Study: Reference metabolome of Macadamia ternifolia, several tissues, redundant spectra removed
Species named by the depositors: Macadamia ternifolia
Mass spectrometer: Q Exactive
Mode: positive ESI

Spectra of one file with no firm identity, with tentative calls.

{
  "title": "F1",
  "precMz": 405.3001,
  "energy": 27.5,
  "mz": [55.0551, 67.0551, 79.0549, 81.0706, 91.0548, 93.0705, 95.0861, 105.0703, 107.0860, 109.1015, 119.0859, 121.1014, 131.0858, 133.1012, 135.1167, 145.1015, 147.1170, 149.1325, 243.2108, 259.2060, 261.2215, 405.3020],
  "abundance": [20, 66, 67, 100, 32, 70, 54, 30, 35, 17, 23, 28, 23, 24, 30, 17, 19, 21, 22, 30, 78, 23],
  "label": ["C4H7+", "C5H7+", "C6H7+", "C6H9+", "C7H7+", "C7H9+", "C7H11+", "C8H9+", "C8H11+", "C8H13+", "C9H11+", "C9H13+", "C10H11+", "C10H13+", "C10H15+", "C11H13+", "C11H15+", "C11H17+", "C18H27+", "C18H27O+", "C18H29O+", "C25H41O4+ (precursor)"]
}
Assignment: Best ion formula, uncertain: C25H41O4+.

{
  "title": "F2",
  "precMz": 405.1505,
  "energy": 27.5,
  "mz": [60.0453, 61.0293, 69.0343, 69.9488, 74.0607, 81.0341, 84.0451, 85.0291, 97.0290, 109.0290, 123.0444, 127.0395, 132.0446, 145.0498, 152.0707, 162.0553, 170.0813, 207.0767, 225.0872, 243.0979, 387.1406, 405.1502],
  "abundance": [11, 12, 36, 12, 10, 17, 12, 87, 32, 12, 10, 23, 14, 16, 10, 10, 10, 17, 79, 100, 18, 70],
  "label": ["C2H6NO+", "C2H5O2+", "C4H5O+", "", "C3H8NO+", "C5H5O+", "C4H6NO+", "C4H5O2+", "C5H5O2+", "C6H5O2+", "C7H7O2+", "C6H7O3+", "C8H6NO+", "C6H9O4+", "C8H10NO2+", "C9H8NO2+", "C8H12NO3+", "C10H11N2O3+", "C10H13N2O4+", "C10H15N2O5+", "C16H23N2O9+ (H2O lost)", "C16H25N2O10+ (precursor)"]
}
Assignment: C16H25N2O10+; most likely C16H24N2O10 as [M+H]+. No structure assigned. Estimated probability 0.82.

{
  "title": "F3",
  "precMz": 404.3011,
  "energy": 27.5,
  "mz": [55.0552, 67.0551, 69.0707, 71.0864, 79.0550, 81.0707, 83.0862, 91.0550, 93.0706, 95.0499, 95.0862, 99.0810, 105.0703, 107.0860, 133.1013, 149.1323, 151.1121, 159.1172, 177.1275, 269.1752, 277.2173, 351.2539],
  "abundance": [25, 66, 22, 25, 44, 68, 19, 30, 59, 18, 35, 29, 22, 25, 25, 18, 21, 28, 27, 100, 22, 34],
  "label": ["C4H7+", "C5H7+", "C5H9+", "C5H11+", "C6H7+", "C6H9+", "C6H11+", "C7H7+", "C7H9+", "C6H7O+", "C7H11+", "C6H11O+", "C8H9+", "C8H11+", "C10H13+", "C11H17+", "C10H15O+", "C12H15+", "C12H17O+", "", "C18H29O2+", "C21H35O4+ (2 H2O + NH3 lost)"]
}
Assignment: C21H42NO6+; most likely C21H38O6 as [M+NH4]+. No structure assigned. Estimated probability 0.95.
